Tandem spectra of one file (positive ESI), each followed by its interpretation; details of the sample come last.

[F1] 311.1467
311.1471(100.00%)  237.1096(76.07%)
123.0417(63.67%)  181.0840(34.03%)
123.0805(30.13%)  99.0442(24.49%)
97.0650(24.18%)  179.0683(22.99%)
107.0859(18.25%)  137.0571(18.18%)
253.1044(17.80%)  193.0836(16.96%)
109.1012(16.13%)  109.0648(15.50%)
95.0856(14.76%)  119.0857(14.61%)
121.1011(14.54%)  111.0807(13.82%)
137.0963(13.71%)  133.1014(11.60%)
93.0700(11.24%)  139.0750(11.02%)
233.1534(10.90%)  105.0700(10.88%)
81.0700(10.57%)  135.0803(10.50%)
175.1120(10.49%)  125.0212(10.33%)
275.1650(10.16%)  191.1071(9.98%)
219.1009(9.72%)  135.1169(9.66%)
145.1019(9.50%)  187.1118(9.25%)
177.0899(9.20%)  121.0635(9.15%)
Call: Best ion formula, uncertain: C14H24NaO6+. Estimated probability 0.77. tR 8.6 min.
Assigned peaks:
311.1471 = precursor
253.1044 = C11H18NaO5+ (C3H6O lost)
237.1096 = C11H18NaO4+ (C3H6O2 lost)
219.1009 = C13H15O3+ (CH9NaO3 lost)
193.0836 = C9H14NaO3+ (C5H10O3 lost)
191.1071 = C12H15O2+ (C2H9NaO4 lost)
187.1118 = C13H15O+ (CH9NaO5 lost)
181.0840 = C8H14NaO3+ (C6H10O3 lost)
179.0683 = C8H12NaO3+ (C6H12O3 lost)
175.1120 = C12H15O+ (C2H9NaO5 lost)
145.1019 = C11H13+ (C3H11NaO6 lost)
139.0750 = C8H11O2+ (C6H13NaO4 lost)
137.0963 = C9H13O+ (C5H11NaO5 lost)
137.0571 = C6H10NaO2+ (C8H14O4 lost)
135.1169 = C10H15+ (C4H9NaO6 lost)
135.0803 = C9H11O+ (C5H13NaO5 lost)
133.1014 = C10H13+ (C4H11NaO6 lost)
125.0212 = C4H6NaO3+ (C10H18O3 lost)
123.0417 = C5H8NaO2+ (C9H16O4 lost)
121.1011 = C9H13+ (C5H11NaO6 lost)
119.0857 = C9H11+ (C5H13NaO6 lost)
111.0807 = C7H11O+
109.1012 = C8H13+
109.0648 = C7H9O+
107.0859 = C8H11+
105.0700 = C8H9+
99.0442 = C5H7O2+
97.0650 = C6H9O+
95.0856 = C7H11+
93.0700 = C7H9+
81.0700 = C6H9+

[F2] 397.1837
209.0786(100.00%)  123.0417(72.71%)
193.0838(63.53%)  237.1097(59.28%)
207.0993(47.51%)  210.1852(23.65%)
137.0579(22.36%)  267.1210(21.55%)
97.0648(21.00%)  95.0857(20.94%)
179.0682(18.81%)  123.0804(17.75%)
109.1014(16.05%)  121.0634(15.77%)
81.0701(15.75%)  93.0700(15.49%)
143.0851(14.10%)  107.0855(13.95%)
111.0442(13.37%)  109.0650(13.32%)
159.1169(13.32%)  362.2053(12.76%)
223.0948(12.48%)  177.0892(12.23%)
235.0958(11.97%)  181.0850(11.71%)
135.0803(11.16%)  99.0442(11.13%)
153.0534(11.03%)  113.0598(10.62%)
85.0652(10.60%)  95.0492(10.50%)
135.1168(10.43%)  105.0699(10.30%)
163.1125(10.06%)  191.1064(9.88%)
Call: C18H30NaO8+; most likely C18H30O8 as [M+Na]+. No structure assigned. Estimated probability 0.85. tR 8.5 min.
Assigned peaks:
267.1210 = C12H20NaO5+ (C6H10O3 lost)
237.1097 = C11H18NaO4+ (C7H12O4 lost)
223.0948 = C10H16NaO4+ (C8H14O4 lost)
209.0786 = C9H14NaO4+ (C9H16O4 lost)
207.0993 = C10H16NaO3+ (C8H14O5 lost)
193.0838 = C9H14NaO3+
191.1064 = C12H15O2+
179.0682 = C8H12NaO3+
177.0892 = C9H14NaO2+
163.1125 = C11H15O+
159.1169 = C12H15+
143.0851 = C11H11+
137.0579 = C6H10NaO2+
135.1168 = C10H15+
135.0803 = C9H11O+
123.0417 = C5H8NaO2+
121.0634 = C6H10NaO+
113.0598 = C6H9O2+
111.0442 = C6H7O2+
109.1014 = C8H13+
109.0650 = C7H9O+
107.0855 = C8H11+
105.0699 = C8H9+
99.0442 = C5H7O2+
97.0648 = C6H9O+
95.0857 = C7H11+
95.0492 = C6H7O+
93.0700 = C7H9+
85.0652 = C5H9O+
81.0701 = C6H9+

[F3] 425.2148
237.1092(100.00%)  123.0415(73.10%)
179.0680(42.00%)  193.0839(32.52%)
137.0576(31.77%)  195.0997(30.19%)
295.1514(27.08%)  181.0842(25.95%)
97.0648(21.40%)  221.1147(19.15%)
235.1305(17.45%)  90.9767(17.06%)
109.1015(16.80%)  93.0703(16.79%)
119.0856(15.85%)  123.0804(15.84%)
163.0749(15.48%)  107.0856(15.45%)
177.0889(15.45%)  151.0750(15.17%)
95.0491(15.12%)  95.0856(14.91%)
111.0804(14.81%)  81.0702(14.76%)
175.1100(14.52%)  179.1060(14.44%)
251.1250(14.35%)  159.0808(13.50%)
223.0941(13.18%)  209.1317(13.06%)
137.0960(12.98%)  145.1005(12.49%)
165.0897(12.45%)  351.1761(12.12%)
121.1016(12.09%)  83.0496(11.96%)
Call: C20H34NaO8+; most likely C20H34O8 as [M+Na]+. No structure assigned. Estimated probability 0.84. tR 8.6 min.
Assigned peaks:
295.1514 = C14H24NaO5+ (C6H10O3 lost)
251.1250 = C12H20NaO4+ (C8H14O4 lost)
237.1092 = C11H18NaO4+ (C9H16O4 lost)
235.1305 = C12H20NaO3+ (C8H14O5 lost)
223.0941 = C10H16NaO4+
221.1147 = C11H18NaO3+
209.1317 = C16H17+
195.0997 = C9H16NaO3+
193.0839 = C9H14NaO3+
181.0842 = C8H14NaO3+
179.1060 = C11H15O2+
179.0680 = C8H12NaO3+
177.0889 = C9H14NaO2+
175.1100 = C10H16NaO+
163.0749 = C10H11O2+
159.0808 = C11H11O+
151.0750 = C9H11O2+
145.1005 = C11H13+
137.0960 = C9H13O+
137.0576 = C6H10NaO2+
123.0415 = C5H8NaO2+
121.1016 = C9H13+
119.0856 = C9H11+
111.0804 = C7H11O+
109.1015 = C8H13+
107.0856 = C8H11+
97.0648 = C6H9O+
95.0856 = C7H11+
95.0491 = C6H7O+
93.0703 = C7H9+
83.0496 = C5H7O+
81.0702 = C6H9+

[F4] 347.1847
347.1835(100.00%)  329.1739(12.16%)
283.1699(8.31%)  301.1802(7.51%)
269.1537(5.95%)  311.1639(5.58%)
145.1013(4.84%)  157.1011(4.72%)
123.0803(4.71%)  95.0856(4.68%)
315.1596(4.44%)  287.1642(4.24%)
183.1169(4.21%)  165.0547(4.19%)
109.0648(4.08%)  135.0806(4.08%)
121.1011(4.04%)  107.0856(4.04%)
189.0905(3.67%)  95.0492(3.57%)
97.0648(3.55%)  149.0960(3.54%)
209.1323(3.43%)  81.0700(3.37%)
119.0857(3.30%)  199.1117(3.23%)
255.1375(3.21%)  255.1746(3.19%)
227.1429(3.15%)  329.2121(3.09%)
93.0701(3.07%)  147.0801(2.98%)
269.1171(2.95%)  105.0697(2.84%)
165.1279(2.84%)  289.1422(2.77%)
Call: Best ion formula, uncertain: C20H27O5+. Estimated probability 0.86. tR 8.4 min.
Assigned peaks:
347.1835 = precursor
315.1596 = C19H23O4+ (CH4O lost)
311.1639 = C20H23O3+ (2 H2O lost)
301.1802 = C19H25O3+ (CH2O2 lost)
287.1642 = C18H23O3+ (C2H4O2 lost)
283.1699 = C19H23O2+ (CH2O2 + H2O lost)
269.1537 = C18H21O2+ (C2H6O3 lost)
269.1171 = C17H17O3+ (C3H10O2 lost)
255.1746 = C18H23O+ (C2H4O4 lost)
255.1375 = C17H19O2+ (C3H8O3 lost)
227.1429 = C16H19O+ (C4H8O4 lost)
209.1323 = C16H17+ (C4H10O5 lost)
199.1117 = C14H15O+ (C6H12O4 lost)
189.0905 = C12H13O2+ (C8H14O3 lost)
183.1169 = C14H15+ (C6H12O5 lost)
165.1279 = C11H17O+ (C9H10O4 lost)
165.0547 = C9H9O3+ (C11H18O2 lost)
157.1011 = C12H13+ (C8H14O5 lost)
149.0960 = C10H13O+ (C10H14O4 lost)
147.0801 = C10H11O+
145.1013 = C11H13+
135.0806 = C9H11O+
121.1011 = C9H13+
119.0857 = C9H11+
109.0648 = C7H9O+
107.0856 = C8H11+
105.0697 = C8H9+
97.0648 = C6H9O+
95.0856 = C7H11+
95.0492 = C6H7O+
93.0701 = C7H9+
81.0700 = C6H9+

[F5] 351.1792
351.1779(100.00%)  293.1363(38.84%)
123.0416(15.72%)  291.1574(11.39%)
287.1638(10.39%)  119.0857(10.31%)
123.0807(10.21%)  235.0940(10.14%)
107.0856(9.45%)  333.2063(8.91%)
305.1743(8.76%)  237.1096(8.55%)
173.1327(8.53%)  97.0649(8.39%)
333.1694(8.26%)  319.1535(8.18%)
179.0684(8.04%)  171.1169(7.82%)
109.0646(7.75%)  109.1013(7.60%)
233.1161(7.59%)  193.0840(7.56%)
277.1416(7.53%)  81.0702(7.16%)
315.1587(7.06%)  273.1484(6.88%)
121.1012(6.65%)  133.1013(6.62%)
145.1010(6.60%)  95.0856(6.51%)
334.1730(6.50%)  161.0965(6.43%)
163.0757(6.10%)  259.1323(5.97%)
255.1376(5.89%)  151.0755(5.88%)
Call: C17H28NaO6+; most likely C17H28O6 as [M+Na]+. No structure assigned. This scan alone may not settle the call. Estimated probability 0.79. tR 8.6 min.
Assigned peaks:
351.1779 = precursor
293.1363 = C14H22NaO5+ (C3H6O lost)
291.1574 = C15H24NaO4+ (C2H4O2 lost)
277.1416 = C14H22NaO4+ (C3H6O2 lost)
273.1484 = C17H21O3+ (H7NaO3 lost)
259.1323 = C16H19O3+ (CH9NaO3 lost)
255.1376 = C17H19O2+ (H9NaO4 lost)
237.1096 = C11H18NaO4+ (C6H10O2 lost)
235.0940 = C11H16NaO4+ (C6H12O2 lost)
193.0840 = C9H14NaO3+ (C8H14O3 lost)
179.0684 = C8H12NaO3+ (C9H16O3 lost)
173.1327 = C13H17+ (C4H11NaO6 lost)
171.1169 = C13H15+ (C4H13NaO6 lost)
163.0757 = C10H11O2+ (C7H17NaO4 lost)
161.0965 = C11H13O+ (C6H15NaO5 lost)
151.0755 = C9H11O2+
145.1010 = C11H13+
133.1013 = C10H13+
123.0416 = C5H8NaO2+
121.1012 = C9H13+
119.0857 = C9H11+
109.1013 = C8H13+
109.0646 = C7H9O+
107.0856 = C8H11+
97.0649 = C6H9O+
95.0856 = C7H11+
81.0702 = C6H9+

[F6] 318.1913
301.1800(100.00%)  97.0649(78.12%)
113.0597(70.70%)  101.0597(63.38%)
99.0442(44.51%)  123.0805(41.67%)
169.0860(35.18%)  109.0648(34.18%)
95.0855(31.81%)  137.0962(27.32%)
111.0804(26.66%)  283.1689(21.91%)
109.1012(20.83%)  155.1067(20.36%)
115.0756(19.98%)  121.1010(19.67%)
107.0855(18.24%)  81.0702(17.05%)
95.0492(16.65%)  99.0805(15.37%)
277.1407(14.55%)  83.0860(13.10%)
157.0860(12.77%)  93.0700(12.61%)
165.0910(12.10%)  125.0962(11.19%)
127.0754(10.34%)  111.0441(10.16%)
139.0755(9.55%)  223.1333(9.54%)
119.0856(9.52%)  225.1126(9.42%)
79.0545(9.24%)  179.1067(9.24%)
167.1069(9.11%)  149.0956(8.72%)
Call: C15H28NO6+; most likely C15H24O6 as [M+NH4]+. No structure assigned. Estimated probability 0.90. tR 8.6 min.
Assigned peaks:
225.1126 = C12H17O4+ (C3H11NO2 lost)
223.1333 = C13H19O3+ (C2H9NO3 lost)
169.0860 = C9H13O3+ (C6H15NO3 lost)
167.1069 = C10H15O2+ (C5H13NO4 lost)
165.0910 = C10H13O2+ (C5H15NO4 lost)
157.0860 = C8H13O3+ (C7H15NO3 lost)
155.1067 = C9H15O2+ (C6H13NO4 lost)
149.0956 = C10H13O+ (C5H15NO5 lost)
139.0755 = C8H11O2+ (C7H17NO4 lost)
137.0962 = C9H13O+ (C6H15NO5 lost)
127.0754 = C7H11O2+ (C8H17NO4 lost)
125.0962 = C8H13O+ (C7H15NO5 lost)
121.1010 = C9H13+ (C6H15NO6 lost)
119.0856 = C9H11+ (C6H17NO6 lost)
115.0756 = C6H11O2+
113.0597 = C6H9O2+
111.0804 = C7H11O+
111.0441 = C6H7O2+
109.1012 = C8H13+
109.0648 = C7H9O+
107.0855 = C8H11+
101.0597 = C5H9O2+
99.0805 = C6H11O+
99.0442 = C5H7O2+
97.0649 = C6H9O+
95.0855 = C7H11+
95.0492 = C6H7O+
93.0700 = C7H9+
83.0860 = C6H11+
81.0702 = C6H9+
79.0545 = C6H7+

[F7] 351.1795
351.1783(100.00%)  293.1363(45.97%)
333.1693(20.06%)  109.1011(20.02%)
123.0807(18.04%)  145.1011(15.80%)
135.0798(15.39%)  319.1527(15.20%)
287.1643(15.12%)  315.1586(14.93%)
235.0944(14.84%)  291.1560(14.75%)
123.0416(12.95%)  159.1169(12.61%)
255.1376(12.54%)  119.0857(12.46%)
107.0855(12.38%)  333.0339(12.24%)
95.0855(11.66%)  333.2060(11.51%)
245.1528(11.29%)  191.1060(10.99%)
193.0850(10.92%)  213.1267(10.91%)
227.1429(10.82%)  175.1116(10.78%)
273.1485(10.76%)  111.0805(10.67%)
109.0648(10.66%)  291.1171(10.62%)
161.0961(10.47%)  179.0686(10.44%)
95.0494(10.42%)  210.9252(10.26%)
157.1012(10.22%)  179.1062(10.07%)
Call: Best ion formula, uncertain: C19H27O6+. This scan alone may not settle the call. Estimated probability 0.85. tR 8.3 min.
Assigned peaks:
351.1783 = precursor
333.1693 = C19H25O5+ (H2O lost)
315.1586 = C19H23O4+ (2 H2O lost)
287.1643 = C18H23O3+ (CH2O2 + H2O lost)
273.1485 = C17H21O3+ (C2H6O3 lost)
255.1376 = C17H19O2+ (C2H8O4 lost)
245.1528 = C16H21O2+ (C3H6O4 lost)
227.1429 = C16H19O+ (C3H8O5 lost)
213.1267 = C15H17O+ (C4H10O5 lost)
191.1060 = C12H15O2+ (C7H12O4 lost)
179.1062 = C11H15O2+ (C8H12O4 lost)
175.1116 = C12H15O+ (C7H12O5 lost)
161.0961 = C11H13O+ (C8H14O5 lost)
159.1169 = C12H15+ (C7H12O6 lost)
157.1012 = C12H13+ (C7H14O6 lost)
145.1011 = C11H13+
135.0798 = C9H11O+
119.0857 = C9H11+
111.0805 = C7H11O+
109.1011 = C8H13+
109.0648 = C7H9O+
107.0855 = C8H11+
95.0855 = C7H11+
95.0494 = C6H7O+

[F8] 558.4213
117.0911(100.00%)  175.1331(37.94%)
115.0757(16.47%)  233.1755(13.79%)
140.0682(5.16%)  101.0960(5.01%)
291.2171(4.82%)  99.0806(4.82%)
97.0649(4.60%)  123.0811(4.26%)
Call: [M+NH4]+ of C27H56O10; best candidate, uncertain: PPG (9), CC(O)COC(C)COC(C)COC(C)COC(C)COC(C)COC(C)COC(C)COC(C)CO. Likely class: Organooxygen compounds. Estimated probability 0.66. tR 8.5 min.
Structure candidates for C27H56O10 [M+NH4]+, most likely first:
PPG (9), CC(O)COC(C)COC(C)COC(C)COC(C)COC(C)COC(C)COC(C)COC(C)CO: 0.66
none of these: 0.34
Assigned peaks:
291.2171 = C15H31O5+
233.1755 = C12H25O4+
175.1331 = C9H19O3+
117.0911 = C6H13O2+
115.0757 = C6H11O2+
101.0960 = C6H13O+
99.0806 = C6H11O+
97.0649 = C6H9O+

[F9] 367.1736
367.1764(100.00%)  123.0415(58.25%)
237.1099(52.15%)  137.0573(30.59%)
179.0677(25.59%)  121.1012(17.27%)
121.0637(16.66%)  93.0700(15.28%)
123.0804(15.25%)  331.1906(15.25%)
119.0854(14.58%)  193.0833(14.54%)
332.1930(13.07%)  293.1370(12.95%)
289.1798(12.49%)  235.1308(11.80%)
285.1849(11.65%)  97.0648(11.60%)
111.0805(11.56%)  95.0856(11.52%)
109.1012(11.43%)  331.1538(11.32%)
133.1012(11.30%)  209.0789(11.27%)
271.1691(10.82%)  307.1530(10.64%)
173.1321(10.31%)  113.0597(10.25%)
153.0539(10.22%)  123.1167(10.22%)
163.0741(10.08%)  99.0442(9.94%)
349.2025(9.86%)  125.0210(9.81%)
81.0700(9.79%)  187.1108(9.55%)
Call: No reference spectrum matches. No formula scored well. Precursor loses C2H4O2 to 307.1530, C5H8O4 to 235.1308, C6H12O6 to 187.1108. By mass alone: 173.1321 C13H17+, 133.1012 C10H13+, 123.1167 C9H15+, 121.1012 C9H13+, 119.0854 C9H11+, 113.0597 C6H9O2+, 111.0805 C7H11O+, 109.1012 C8H13+, 99.0442 C5H7O2+, 97.0648 C6H9O+, 95.0856 C7H11+, 93.0700 C7H9+, 81.0700 C6H9+. tR 8.6 min.

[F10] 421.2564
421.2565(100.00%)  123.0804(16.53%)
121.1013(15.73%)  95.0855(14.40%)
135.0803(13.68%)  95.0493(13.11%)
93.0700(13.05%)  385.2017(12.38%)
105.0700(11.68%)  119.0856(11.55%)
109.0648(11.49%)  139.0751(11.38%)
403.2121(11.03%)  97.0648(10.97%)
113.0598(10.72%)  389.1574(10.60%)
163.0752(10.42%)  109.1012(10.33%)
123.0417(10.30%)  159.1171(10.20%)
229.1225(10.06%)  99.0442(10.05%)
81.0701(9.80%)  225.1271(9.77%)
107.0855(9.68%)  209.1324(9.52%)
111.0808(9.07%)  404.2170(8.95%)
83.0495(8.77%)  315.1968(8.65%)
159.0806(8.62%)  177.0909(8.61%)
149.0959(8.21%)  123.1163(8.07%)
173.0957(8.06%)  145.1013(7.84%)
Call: C22H38NaO6+; most likely C22H38O6 as [M+Na]+. No structure assigned. Another ion of the same compound would help confirm this. Estimated probability 0.79. tR 8.5 min.
Assigned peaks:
421.2565 = precursor
229.1225 = C15H17O2+ (C7H21NaO4 lost)
225.1271 = C16H17O+ (C6H21NaO5 lost)
209.1324 = C16H17+
177.0909 = C11H13O2+
173.0957 = C12H13O+
163.0752 = C10H11O2+
159.1171 = C12H15+
159.0806 = C11H11O+
149.0959 = C10H13O+
145.1013 = C11H13+
139.0751 = C8H11O2+
135.0803 = C9H11O+
123.1163 = C9H15+
123.0417 = C5H8NaO2+
121.1013 = C9H13+
119.0856 = C9H11+
113.0598 = C6H9O2+
111.0808 = C7H11O+
109.1012 = C8H13+
109.0648 = C7H9O+
107.0855 = C8H11+
105.0700 = C8H9+
99.0442 = C5H7O2+
97.0648 = C6H9O+
95.0855 = C7H11+
95.0493 = C6H7O+
93.0700 = C7H9+
83.0495 = C5H7O+
81.0701 = C6H9+

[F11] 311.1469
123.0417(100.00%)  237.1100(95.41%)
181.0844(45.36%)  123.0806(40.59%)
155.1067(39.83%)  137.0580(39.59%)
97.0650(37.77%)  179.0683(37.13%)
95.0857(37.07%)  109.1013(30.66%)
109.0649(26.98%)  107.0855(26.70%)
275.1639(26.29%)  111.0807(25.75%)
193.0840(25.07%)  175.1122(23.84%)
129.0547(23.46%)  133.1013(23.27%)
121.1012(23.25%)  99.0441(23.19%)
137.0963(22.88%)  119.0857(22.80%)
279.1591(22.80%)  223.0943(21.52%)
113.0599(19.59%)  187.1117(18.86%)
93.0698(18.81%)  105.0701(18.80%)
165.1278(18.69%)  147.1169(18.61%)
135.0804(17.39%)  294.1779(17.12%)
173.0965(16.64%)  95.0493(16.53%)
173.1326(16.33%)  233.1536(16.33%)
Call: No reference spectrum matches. No formula scored well. By mass alone: 173.1326 C13H17+, 165.1278 C11H17O+, 155.1067 C9H15O2+, 147.1169 C11H15+, 137.0963 C9H13O+, 135.0804 C9H11O+, 133.1013 C10H13+, 129.0547 C6H9O3+, 121.1012 C9H13+, 119.0857 C9H11+, 113.0599 C6H9O2+, 111.0807 C7H11O+, 109.1013 C8H13+, 109.0649 C7H9O+, 107.0855 C8H11+, 105.0701 C8H9+, 99.0441 C5H7O2+, 97.0650 C6H9O+, 95.0857 C7H11+, 95.0493 C6H7O+, 93.0698 C7H9+. tR 8.4 min.

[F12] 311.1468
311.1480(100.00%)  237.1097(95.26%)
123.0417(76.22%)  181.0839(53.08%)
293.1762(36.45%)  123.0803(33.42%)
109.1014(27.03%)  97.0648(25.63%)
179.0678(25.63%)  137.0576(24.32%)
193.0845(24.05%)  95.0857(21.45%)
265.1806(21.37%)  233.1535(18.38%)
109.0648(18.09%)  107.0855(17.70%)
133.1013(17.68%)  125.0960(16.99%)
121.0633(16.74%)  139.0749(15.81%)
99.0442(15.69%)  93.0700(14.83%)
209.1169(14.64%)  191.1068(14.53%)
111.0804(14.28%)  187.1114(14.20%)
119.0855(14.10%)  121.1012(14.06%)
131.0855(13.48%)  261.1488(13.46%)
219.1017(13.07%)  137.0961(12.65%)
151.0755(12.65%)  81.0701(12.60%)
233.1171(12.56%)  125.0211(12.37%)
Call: Best ion formula, uncertain: C14H24NaO6+. Estimated probability 0.57. tR 8.5 min.
Assigned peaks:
311.1480 = precursor
237.1097 = C11H18NaO4+ (C3H6O2 lost)
233.1171 = C14H17O3+ (H7NaO3 lost)
219.1017 = C13H15O3+ (CH9NaO3 lost)
209.1169 = C12H17O3+ (C2H7NaO3 lost)
193.0845 = C9H14NaO3+ (C5H10O3 lost)
191.1068 = C12H15O2+ (C2H9NaO4 lost)
187.1114 = C13H15O+ (CH9NaO5 lost)
181.0839 = C8H14NaO3+ (C6H10O3 lost)
179.0678 = C8H12NaO3+ (C6H12O3 lost)
151.0755 = C9H11O2+ (C5H13NaO4 lost)
139.0749 = C8H11O2+ (C6H13NaO4 lost)
137.0961 = C9H13O+ (C5H11NaO5 lost)
137.0576 = C6H10NaO2+ (C8H14O4 lost)
133.1013 = C10H13+ (C4H11NaO6 lost)
131.0855 = C10H11+ (C4H13NaO6 lost)
125.0960 = C8H13O+ (C6H11NaO5 lost)
125.0211 = C4H6NaO3+ (C10H18O3 lost)
123.0417 = C5H8NaO2+ (C9H16O4 lost)
121.1012 = C9H13+ (C5H11NaO6 lost)
121.0633 = C6H10NaO+ (C8H14O5 lost)
119.0855 = C9H11+ (C5H13NaO6 lost)
111.0804 = C7H11O+
109.1014 = C8H13+
109.0648 = C7H9O+
107.0855 = C8H11+
99.0442 = C5H7O2+
97.0648 = C6H9O+
95.0857 = C7H11+
93.0700 = C7H9+
81.0701 = C6H9+

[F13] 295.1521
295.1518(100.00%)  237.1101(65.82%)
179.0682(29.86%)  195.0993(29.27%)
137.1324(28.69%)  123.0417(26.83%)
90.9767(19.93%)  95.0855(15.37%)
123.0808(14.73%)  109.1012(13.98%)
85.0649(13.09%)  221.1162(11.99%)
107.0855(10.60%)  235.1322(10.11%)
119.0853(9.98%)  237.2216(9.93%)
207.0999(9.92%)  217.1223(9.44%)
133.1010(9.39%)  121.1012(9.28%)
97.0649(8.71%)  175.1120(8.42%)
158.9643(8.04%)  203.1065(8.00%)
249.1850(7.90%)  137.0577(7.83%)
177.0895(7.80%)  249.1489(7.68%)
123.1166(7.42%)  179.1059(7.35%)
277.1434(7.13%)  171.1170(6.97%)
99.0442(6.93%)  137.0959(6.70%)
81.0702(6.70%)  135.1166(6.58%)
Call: C14H24NaO5+; most likely C14H24O5 as [M+Na]+. No structure assigned. This scan alone may not settle the call. Estimated probability 0.71. tR 8.6 min.
Assigned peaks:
295.1518 = precursor
237.1101 = C11H18NaO4+ (C3H6O lost)
235.1322 = C14H19O3+ (H5NaO2 lost)
217.1223 = C14H17O2+ (H7NaO3 lost)
207.0999 = C10H16NaO3+ (C4H8O2 lost)
203.1065 = C13H15O2+ (CH9NaO3 lost)
195.0993 = C9H16NaO3+ (C5H8O2 lost)
179.1059 = C11H15O2+ (C3H9NaO3 lost)
179.0682 = C8H12NaO3+ (C6H12O2 lost)
177.0895 = C9H14NaO2+ (C5H10O3 lost)
175.1120 = C12H15O+ (C2H9NaO4 lost)
171.1170 = C13H15+ (CH9NaO5 lost)
137.1324 = C10H17+ (C4H7NaO5 lost)
137.0959 = C9H13O+ (C5H11NaO4 lost)
137.0577 = C6H10NaO2+ (C8H14O3 lost)
135.1166 = C10H15+ (C4H9NaO5 lost)
133.1010 = C10H13+ (C4H11NaO5 lost)
123.1166 = C9H15+ (C5H9NaO5 lost)
123.0417 = C5H8NaO2+ (C9H16O3 lost)
121.1012 = C9H13+ (C5H11NaO5 lost)
119.0853 = C9H11+ (C5H13NaO5 lost)
109.1012 = C8H13+ (C6H11NaO5 lost)
107.0855 = C8H11+ (C6H13NaO5 lost)
99.0442 = C5H7O2+ (C9H17NaO3 lost)
97.0649 = C6H9O+ (C8H15NaO4 lost)
95.0855 = C7H11+
85.0649 = C5H9O+
81.0702 = C6H9+

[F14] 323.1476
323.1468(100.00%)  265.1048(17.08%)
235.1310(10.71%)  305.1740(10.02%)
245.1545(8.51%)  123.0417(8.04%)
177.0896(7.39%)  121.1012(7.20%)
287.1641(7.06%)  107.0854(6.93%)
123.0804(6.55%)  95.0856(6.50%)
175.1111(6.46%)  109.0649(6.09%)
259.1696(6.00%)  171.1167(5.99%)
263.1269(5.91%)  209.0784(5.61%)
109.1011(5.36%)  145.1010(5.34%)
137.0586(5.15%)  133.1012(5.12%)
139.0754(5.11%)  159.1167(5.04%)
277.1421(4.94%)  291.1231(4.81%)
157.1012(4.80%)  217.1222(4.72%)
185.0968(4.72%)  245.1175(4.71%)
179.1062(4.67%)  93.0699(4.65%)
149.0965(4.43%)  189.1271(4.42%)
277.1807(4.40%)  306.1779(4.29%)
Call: Best ion formula, uncertain: C15H24NaO6+. This scan alone may not settle the call. Estimated probability 0.85. tR 8.4 min.
Assigned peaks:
323.1468 = precursor
277.1421 = C14H22NaO4+ (CH2O2 lost)
265.1048 = C12H18NaO5+ (C3H6O lost)
245.1175 = C15H17O3+ (H7NaO3 lost)
235.1310 = C12H20NaO3+ (C3H4O3 lost)
217.1222 = C14H17O2+ (CH7NaO4 lost)
209.0784 = C9H14NaO4+ (C6H10O2 lost)
189.1271 = C13H17O+ (C2H7NaO5 lost)
185.0968 = C13H13O+ (C2H11NaO5 lost)
179.1062 = C11H15O2+ (C4H9NaO4 lost)
177.0896 = C9H14NaO2+ (C6H10O4 lost)
175.1111 = C12H15O+ (C3H9NaO5 lost)
171.1167 = C13H15+ (C2H9NaO6 lost)
159.1167 = C12H15+ (C3H9NaO6 lost)
157.1012 = C12H13+ (C3H11NaO6 lost)
149.0965 = C10H13O+ (C5H11NaO5 lost)
145.1010 = C11H13+ (C4H11NaO6 lost)
139.0754 = C8H11O2+ (C7H13NaO4 lost)
133.1012 = C10H13+ (C5H11NaO6 lost)
123.0417 = C5H8NaO2+
121.1012 = C9H13+
109.1011 = C8H13+
109.0649 = C7H9O+
107.0854 = C8H11+
95.0856 = C7H11+
93.0699 = C7H9+

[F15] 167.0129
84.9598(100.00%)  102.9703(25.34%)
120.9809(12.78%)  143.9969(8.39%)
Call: Reads as inorganic or metal-containing ion. Estimated probability 0.80. tR 8.6 min.

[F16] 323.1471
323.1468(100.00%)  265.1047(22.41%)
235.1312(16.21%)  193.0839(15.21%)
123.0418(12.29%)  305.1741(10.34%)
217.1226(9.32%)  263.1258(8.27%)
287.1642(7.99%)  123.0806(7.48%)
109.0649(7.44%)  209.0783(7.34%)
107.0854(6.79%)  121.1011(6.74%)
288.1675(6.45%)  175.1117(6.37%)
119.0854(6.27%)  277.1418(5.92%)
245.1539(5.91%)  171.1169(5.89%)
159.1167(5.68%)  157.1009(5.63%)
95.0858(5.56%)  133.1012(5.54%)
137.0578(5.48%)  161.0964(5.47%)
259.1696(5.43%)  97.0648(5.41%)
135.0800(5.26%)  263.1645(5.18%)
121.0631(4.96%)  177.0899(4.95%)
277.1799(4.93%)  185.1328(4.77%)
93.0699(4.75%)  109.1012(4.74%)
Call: C15H24NaO6+; most likely C15H24O6 as [M+Na]+. No structure assigned. This scan alone may not settle the call. Estimated probability 0.89. tR 8.5 min.
Assigned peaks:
323.1468 = precursor
277.1418 = C14H22NaO4+ (CH2O2 lost)
265.1047 = C12H18NaO5+ (C3H6O lost)
263.1258 = C13H20NaO4+ (C2H4O2 lost)
235.1312 = C12H20NaO3+ (C3H4O3 lost)
217.1226 = C14H17O2+ (CH7NaO4 lost)
209.0783 = C9H14NaO4+ (C6H10O2 lost)
193.0839 = C9H14NaO3+ (C6H10O3 lost)
185.1328 = C14H17+ (CH7NaO6 lost)
175.1117 = C12H15O+ (C3H9NaO5 lost)
171.1169 = C13H15+ (C2H9NaO6 lost)
161.0964 = C11H13O+ (C4H11NaO5 lost)
159.1167 = C12H15+ (C3H9NaO6 lost)
157.1009 = C12H13+ (C3H11NaO6 lost)
137.0578 = C6H10NaO2+ (C9H14O4 lost)
135.0800 = C9H11O+ (C6H13NaO5 lost)
133.1012 = C10H13+ (C5H11NaO6 lost)
123.0418 = C5H8NaO2+
121.1011 = C9H13+
121.0631 = C6H10NaO+
119.0854 = C9H11+
109.1012 = C8H13+
109.0649 = C7H9O+
107.0854 = C8H11+
97.0648 = C6H9O+
95.0858 = C7H11+
93.0699 = C7H9+

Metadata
Source given for the study: environmental samples
Mass spectrometer: Q Exactive
Study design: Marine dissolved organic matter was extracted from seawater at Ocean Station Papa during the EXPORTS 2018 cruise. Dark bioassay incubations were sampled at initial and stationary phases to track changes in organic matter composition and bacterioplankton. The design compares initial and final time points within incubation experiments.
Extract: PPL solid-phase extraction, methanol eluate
Setting: dark incubation experiment
Material: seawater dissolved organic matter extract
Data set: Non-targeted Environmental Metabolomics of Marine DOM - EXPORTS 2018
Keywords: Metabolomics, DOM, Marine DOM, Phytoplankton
